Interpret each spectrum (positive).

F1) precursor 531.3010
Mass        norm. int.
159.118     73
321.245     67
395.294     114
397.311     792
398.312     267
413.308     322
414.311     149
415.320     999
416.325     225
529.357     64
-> The ion is C27H47O8S+. tR 352 s.

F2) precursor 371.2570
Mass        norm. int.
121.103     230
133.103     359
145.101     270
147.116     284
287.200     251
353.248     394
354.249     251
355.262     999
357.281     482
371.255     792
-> Precursor loses H2O to 353.248. By mass alone: 121.103 C9H13+. tR 339 s.

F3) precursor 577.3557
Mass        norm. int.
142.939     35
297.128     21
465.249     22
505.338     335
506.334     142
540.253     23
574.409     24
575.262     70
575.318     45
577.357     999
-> Likely formula C27H54O11 ([M+Na]+, ion C27H54NaO11+). This ion alone may not settle the call. tR 353 s.

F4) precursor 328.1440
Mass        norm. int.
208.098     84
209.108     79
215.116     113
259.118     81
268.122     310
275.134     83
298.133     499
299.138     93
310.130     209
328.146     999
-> Precursor loses CH2O to 298.133, C2H4O2 to 268.122. tR 341 s.

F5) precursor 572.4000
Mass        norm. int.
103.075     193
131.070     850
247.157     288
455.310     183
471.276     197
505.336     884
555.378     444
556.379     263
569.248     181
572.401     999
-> Tentative composition C27H58NO11+. This scan alone may not settle the call. tR 351 s.
Annotated peaks: 103.075: C5H11O2+; 131.070: C6H11O3+; 505.336: C26H49O9+ (CH9NO2 lost); 555.378: C27H55O11+ (NH3 lost); 572.401: C27H58NO11+ (precursor)

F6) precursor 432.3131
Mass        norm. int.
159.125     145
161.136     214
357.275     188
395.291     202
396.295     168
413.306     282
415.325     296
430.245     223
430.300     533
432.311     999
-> Tentative composition C26H42NO4+. Some main peaks are unassigned, so the spectrum may be mixed. tR 355 s.

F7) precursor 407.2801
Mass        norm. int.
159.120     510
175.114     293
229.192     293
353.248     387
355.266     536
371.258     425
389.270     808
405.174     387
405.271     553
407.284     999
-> The ion is C24H39O5+. Possibly formed in the source. tR 350 s.

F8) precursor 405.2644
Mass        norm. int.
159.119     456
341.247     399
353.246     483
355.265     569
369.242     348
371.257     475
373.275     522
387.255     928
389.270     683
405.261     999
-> Tentative composition C24H37O5+. tR 337 s.

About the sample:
Source: Mus musculus
Instrument: maXis
Study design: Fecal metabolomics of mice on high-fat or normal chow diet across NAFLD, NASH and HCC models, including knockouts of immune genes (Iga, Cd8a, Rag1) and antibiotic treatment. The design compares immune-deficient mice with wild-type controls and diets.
Sample metadata: treatment: high-fat diet; antibiotics: none; material: feces; health: NASH, obese, no IgM; time: 11 months; method: reverse phase C18, ESI positive, maXis Impact HD; strain: C57Bl/6; extract: ethanol-water (9:1)
Study: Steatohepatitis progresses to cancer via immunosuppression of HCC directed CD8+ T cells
